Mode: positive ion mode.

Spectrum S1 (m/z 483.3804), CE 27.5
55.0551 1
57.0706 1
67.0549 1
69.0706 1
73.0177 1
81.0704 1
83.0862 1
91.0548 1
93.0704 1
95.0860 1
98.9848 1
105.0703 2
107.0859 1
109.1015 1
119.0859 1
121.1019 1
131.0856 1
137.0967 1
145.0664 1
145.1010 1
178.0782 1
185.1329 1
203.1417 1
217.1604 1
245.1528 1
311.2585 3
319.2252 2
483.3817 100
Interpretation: Ion formula probably C30H52NaO3+. Estimated probability 0.57.
Annotated peaks: 55.0551 C4H7+; 57.0706 C4H9+; 67.0549 C5H7+; 69.0706 C5H9+; 81.0704 C6H9+; 83.0862 C6H11+; 91.0548 C7H7+; 93.0704 C7H9+; 95.0860 C7H11+; 105.0703 C8H9+; 107.0859 C8H11+; 109.1015 C8H13+; 119.0859 C9H11+; 121.1019 C9H13+; 131.0856 C10H11+; 137.0967 C9H13O+; 145.1010 C11H13+; 185.1329 C14H17+; 203.1417 C12H20NaO+; 245.1528 C16H21O2+; 311.2585 C19H35O3+ (loss of C11H17Na); 319.2252 C18H32NaO3+ (loss of C12H20); 483.3817 precursor

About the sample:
Organism listed for the study: Crataegus pinnatifida
MS platform: Q Exactive
Data set: Reference metabolome of Crataegus pinnatifida, several tissues, redundant spectra removed
